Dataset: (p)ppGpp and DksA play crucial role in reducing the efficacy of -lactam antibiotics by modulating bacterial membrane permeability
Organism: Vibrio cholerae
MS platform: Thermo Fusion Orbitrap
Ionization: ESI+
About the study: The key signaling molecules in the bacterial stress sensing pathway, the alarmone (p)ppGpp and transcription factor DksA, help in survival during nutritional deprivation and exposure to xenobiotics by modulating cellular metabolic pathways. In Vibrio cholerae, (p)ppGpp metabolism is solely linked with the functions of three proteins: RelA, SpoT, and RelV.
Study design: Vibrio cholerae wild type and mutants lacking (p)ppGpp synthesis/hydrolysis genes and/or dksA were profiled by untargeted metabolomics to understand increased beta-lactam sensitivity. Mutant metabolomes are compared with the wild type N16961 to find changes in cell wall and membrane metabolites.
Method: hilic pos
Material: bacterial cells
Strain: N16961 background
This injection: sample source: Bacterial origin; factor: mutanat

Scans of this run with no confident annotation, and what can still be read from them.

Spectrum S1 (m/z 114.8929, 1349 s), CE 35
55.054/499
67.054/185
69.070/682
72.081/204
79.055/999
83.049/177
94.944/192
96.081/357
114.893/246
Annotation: Unassigned.

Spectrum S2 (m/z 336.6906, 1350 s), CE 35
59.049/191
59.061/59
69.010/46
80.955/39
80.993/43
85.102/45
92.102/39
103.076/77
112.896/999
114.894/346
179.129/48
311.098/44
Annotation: Likely inorganic or metal-containing ion.

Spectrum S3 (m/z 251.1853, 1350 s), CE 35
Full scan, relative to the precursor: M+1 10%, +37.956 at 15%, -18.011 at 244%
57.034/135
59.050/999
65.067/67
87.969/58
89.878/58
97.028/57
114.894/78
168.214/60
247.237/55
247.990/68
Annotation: [M+H]+ of C12H26O5; best candidate, uncertain: Tetrapropylene glycol, CC(O)COC(C)COC(C)COC(C)CO.
Candidates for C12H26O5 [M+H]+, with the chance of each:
  Tetrapropylene glycol, CC(O)COC(C)COC(C)COC(C)CO: 0.65
  CC(O)COC(C)COCC(C)OCC(C)O: 0.04
  none of these: 0.31
Peaks:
  97.028: C5H5O2+
  59.050: C3H7O+
  57.034: C3H5O+

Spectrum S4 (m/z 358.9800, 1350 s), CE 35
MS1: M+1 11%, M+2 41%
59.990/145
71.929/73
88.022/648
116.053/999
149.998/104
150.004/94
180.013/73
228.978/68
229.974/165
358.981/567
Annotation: Probably not a sample metabolite as such: aluminium adduct ion, AlC15H8O7S+.

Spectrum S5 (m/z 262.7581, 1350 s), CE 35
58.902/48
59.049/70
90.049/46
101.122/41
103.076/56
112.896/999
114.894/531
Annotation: Likely inorganic or metal-containing ion. A better scan would help confirm this. The spectrum may be mixed.

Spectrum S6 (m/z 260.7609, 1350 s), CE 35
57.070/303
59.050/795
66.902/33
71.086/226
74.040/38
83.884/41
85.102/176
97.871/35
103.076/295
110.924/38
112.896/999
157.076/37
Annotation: Not annotated. The spectrum may be mixed.

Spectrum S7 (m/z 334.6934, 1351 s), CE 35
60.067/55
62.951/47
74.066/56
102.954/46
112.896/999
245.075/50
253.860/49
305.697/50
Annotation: Likely inorganic or metal-containing ion.

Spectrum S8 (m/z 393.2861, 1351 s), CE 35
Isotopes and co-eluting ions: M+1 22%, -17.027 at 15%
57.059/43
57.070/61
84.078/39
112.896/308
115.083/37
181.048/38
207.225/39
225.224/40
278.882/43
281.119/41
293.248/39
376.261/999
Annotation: Ion formula probably C21H37N4O3+. A better scan would help confirm this.
Peaks:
  376.261: C21H34N3O3+ (NH3 lost)
  57.070: C4H9+

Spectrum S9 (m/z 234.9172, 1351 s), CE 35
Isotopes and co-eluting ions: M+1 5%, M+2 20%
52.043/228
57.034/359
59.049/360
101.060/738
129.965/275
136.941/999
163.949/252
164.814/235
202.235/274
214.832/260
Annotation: Neutral losses: H3PO4 to 136.941.

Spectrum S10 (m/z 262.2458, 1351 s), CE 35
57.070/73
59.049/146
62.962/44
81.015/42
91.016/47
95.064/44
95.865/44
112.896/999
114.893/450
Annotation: Composition C15H33O3+; not identified further. What was isolated is the M+1 isotope of that ion. The spectrum may be mixed.

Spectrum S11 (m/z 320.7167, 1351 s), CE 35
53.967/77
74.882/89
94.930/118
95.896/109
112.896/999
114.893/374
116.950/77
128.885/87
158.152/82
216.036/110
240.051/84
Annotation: Likely inorganic or metal-containing ion. A better scan would help confirm this.

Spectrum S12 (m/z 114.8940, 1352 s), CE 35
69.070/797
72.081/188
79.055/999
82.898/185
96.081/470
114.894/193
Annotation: No confident match or formula.

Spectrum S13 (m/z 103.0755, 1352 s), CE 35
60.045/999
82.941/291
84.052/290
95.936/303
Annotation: Likely formula C5H10O2 ([M+H]+, ion C5H11O2+). Much of the strong signal is not assigned to this ion.

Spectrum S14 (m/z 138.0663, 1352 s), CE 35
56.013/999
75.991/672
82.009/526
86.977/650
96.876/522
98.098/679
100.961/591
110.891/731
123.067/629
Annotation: Likely formula C6H7N3O ([M+H]+, ion C6H8N3O+). Much of the strong signal is not assigned to this ion.

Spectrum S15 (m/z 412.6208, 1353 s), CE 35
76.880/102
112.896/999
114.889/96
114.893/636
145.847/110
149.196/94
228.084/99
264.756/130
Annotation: Likely inorganic or metal-containing ion.
